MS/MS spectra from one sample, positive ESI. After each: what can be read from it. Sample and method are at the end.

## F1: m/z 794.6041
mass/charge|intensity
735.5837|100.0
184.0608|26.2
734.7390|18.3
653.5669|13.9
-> Best ion formula, uncertain: C46H85NO7P+. This scan alone may not settle the call. Some main peaks are unassigned, so the spectrum may be mixed. RT 21.4 min.

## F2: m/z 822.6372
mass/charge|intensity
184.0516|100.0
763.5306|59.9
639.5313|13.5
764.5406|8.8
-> Likely the lipid PC O-40:5 (C48H88NO7P, [M+H]+). This scan alone may not settle the call. Confidence 0.75. RT 21.5 min.

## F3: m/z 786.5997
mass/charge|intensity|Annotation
184.0155|100.0|C7H7NO3P+
661.5781|11.1|C42H77O5+
662.5768|10.7|C42H79O3P+•
-> Best ion formula, uncertain: C44H85NO8P+. Confidence 0.71. RT 21.5 min.

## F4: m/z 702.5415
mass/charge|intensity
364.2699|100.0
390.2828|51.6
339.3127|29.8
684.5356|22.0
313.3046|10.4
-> Ion formula C39H77NO7P+; adduct and structure open. This scan alone may not settle the call. RT 21.6 min.

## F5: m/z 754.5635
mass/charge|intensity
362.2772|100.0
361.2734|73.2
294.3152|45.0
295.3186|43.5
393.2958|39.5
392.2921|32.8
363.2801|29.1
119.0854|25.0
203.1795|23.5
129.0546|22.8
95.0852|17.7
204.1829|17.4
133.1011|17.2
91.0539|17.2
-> Small ions: 133.1011 C10H13+, 129.0546 C6H9O3+, 119.0854 C9H11+, 95.0852 C7H11+, 91.0539 C7H7+. RT 21.7 min.

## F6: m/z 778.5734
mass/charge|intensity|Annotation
392.2700|100.0|
387.2809|44.4|
760.5569|19.9|
418.2708|19.6|C21H41NO5P+
361.2584|4.4|
-> Ion formula C45H81NO7P+; adduct and structure open. Likely class: Glycerophospholipids. This scan alone may not settle the call. Confidence 0.97. RT 21.8 min.

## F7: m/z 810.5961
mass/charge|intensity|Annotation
146.9818|100.0|C2H5NaO4P+
184.0734|66.7|
627.5315|48.3|
605.5507|36.6|C39H73O4+
628.5355|29.9|
606.5538|21.9|
751.5237|12.7|C41H77NaO8P+ (C3H9N lost)
752.5284|9.0|
467.2537|4.9|C23H41NaO6P+
810.5980|4.4|precursor
-> Ion formula C44H86NNaO8P+; adduct and structure open. This scan alone may not settle the call. Confidence 0.90. RT 21.8 min.

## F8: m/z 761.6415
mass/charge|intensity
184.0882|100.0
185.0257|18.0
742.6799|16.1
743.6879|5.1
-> Tentatively the lipid SM 38:1;O2 (C43H87N2O6P, [M+H]+). The selected precursor is its M+2 isotope peak. Confidence 0.61. RT 21.8 min.

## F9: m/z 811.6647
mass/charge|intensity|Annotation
184.0841|100.0|C8H12N2O3+•
752.5403|34.9|
793.6674|20.0|
751.6204|7.6|
628.5494|6.7|
753.5135|6.7|
794.6812|6.5|
-> Likely the lipid SM 42:3;O2 (C47H91N2O6P, [M+H]+). This scan alone may not settle the call. Confidence 0.76. RT 21.9 min.

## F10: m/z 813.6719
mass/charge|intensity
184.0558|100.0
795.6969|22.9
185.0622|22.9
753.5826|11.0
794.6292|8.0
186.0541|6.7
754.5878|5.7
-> Best ion formula, uncertain: C47H92N2O6P+. The selected precursor is its M+2 isotope peak. RT 21.9 min.

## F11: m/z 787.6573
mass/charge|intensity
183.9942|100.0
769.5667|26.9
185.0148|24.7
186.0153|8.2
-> Best ion formula, uncertain: C45H90N2O6P+. The selected precursor is its M+2 isotope peak. RT 22.1 min.

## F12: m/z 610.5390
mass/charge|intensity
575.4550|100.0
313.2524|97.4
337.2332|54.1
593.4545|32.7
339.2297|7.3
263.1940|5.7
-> Ion formula C37H72NO5+; adduct and structure open. This scan alone may not settle the call. Some main peaks are unassigned, so the spectrum may be mixed. RT 22.2 min.

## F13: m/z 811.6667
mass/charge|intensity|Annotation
184.0632|100.0|C11H8N2O+•
793.6533|21.5|
751.6169|13.2|
752.5721|10.3|
-> Likely the lipid SM 42:3;O2 (C47H91N2O6P, [M+H]+). This scan alone may not settle the call. Confidence 0.80. RT 22.3 min.

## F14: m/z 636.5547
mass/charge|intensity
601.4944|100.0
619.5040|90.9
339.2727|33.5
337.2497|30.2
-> Best ion formula, uncertain: C39H74NO5+. Some main peaks are unassigned, so the spectrum may be mixed. RT 22.3 min.

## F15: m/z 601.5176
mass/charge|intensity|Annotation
545.4943|100.0|C36H65O3+ (C3H4O lost)
527.5191|80.9|C37H67O+ (C2H2O3 lost)
319.2877|34.1|
509.4951|33.0|
339.3157|31.3|
263.2247|29.5|
265.2454|26.9|
583.5096|25.9|C39H67O3+ (H2O lost)
245.2340|16.7|
337.3068|12.9|
247.2730|9.0|
503.4720|8.9|
489.4362|7.5|
321.3286|7.5|
-> Best ion formula, uncertain: C39H69O4+. Confidence 0.54. RT 22.3 min.

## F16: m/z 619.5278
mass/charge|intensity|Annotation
619.5298|100.0|precursor
545.4935|63.5|C36H65O3+ (C3H6O2 lost)
527.4830|58.3|C36H63O2+ (C3H8O3 lost)
601.5196|43.1|C39H69O4+ (H2O lost)
95.0853|24.0|C7H11+
546.4968|20.2|
109.1012|19.9|C8H13+
528.4862|19.0|
602.5233|15.8|
97.1010|15.5|C7H13+
135.1170|14.6|C10H15+
121.1012|14.6|C9H13+
123.1169|14.5|C9H15+
149.1326|11.0|C11H17+
-> Ion C39H71O5+, likely [M+H]+ of C39H70O5; structure open. Confidence 0.84. RT 22.3 min.

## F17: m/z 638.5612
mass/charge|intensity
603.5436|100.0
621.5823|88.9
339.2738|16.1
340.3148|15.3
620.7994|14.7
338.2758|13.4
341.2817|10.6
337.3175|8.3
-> Best ion formula, uncertain: C39H74NO5+. The selected precursor is its M+2 isotope peak. RT 22.3 min.

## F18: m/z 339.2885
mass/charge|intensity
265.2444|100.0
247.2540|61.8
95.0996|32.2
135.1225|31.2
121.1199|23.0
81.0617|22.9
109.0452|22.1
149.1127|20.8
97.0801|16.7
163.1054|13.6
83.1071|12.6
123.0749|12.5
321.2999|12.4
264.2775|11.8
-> Best ion formula, uncertain: C21H39O3+. This scan alone may not settle the call. Some main peaks are unassigned, so the spectrum may be mixed. RT 22.3 min.

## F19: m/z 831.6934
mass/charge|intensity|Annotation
184.0733|100.0|C5H15NO4P+
-> Ion C47H96N2O7P+, likely [M+H]+ of C47H95N2O7P; structure open. Confidence 0.85. RT 22.4 min.

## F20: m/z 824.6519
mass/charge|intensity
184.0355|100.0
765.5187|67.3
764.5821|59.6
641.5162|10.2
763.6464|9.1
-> Ion formula C48H91NO7P+; adduct and structure open. This scan alone may not settle the call. Some main peaks are unassigned, so the spectrum may be mixed. RT 22.4 min.

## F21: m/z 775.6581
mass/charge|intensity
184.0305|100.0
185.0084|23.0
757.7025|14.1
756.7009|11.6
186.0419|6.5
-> Tentatively the lipid SM 39:1;O2 (C44H89N2O6P, [M+H]+). The selected precursor is its M+2 isotope peak. Confidence 0.61. RT 22.5 min.

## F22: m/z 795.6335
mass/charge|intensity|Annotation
612.5691|100.0|
736.5614|43.9|C41H80NNaO6P+ (C3H9N lost)
613.5730|30.9|
146.9819|15.8|C2H5NaO4P+
737.5649|15.1|
-> Ion C44H89N2NaO6P+, likely [M+Na]+ of C44H89N2O6P; structure open. Confidence 0.78. RT 22.5 min.

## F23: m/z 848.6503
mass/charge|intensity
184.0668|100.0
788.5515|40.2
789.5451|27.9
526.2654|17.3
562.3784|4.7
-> Best ion formula, uncertain: C50H91NO7P+. This scan alone may not settle the call. Some main peaks are unassigned, so the spectrum may be mixed. RT 22.6 min.

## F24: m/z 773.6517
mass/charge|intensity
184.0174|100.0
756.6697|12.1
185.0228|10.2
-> Best ion formula, uncertain: C44H90N2O6P+. This scan alone may not settle the call. RT 22.6 min.

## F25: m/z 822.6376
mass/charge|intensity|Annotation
184.0734|100.0|C5H15NO4P+
639.5878|65.8|C47H75+
638.5847|45.0|C43H76NO2+
763.5807|19.8|
146.9819|13.8|
762.5773|12.2|C45H81NO6P+ (C3H8O lost)
640.5916|7.7|
-> Tentatively the lipid PC O-40:5 (C48H88NO7P, [M+H]+). Confidence 0.55. RT 22.6 min.

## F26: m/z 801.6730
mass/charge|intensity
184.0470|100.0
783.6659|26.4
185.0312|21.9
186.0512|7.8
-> Best ion formula, uncertain: C46H92N2O6P+. The selected precursor is its M+2 isotope peak. RT 22.7 min.

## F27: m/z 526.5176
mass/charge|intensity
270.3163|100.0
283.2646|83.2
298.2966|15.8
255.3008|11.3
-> Ion formula C33H68NO3+; adduct and structure open. This scan alone may not settle the call. RT 22.7 min.

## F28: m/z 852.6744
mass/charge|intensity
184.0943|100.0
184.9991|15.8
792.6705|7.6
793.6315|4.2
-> Best ion formula, uncertain: C50H93NO7P+. The selected precursor is its M+2 isotope peak. RT 22.7 min.

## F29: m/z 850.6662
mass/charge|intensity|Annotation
184.0136|100.0|
790.5835|31.3|C47H83O7P+•
791.5585|14.1|
-> Best ion formula, uncertain: C50H93NO7P+. This scan alone may not settle the call. Confidence 0.81. RT 22.9 min.

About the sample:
Species: Homo sapiens
Material: plasma
Method: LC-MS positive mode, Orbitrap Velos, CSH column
Extract: modified Folch chloroform/methanol
Study: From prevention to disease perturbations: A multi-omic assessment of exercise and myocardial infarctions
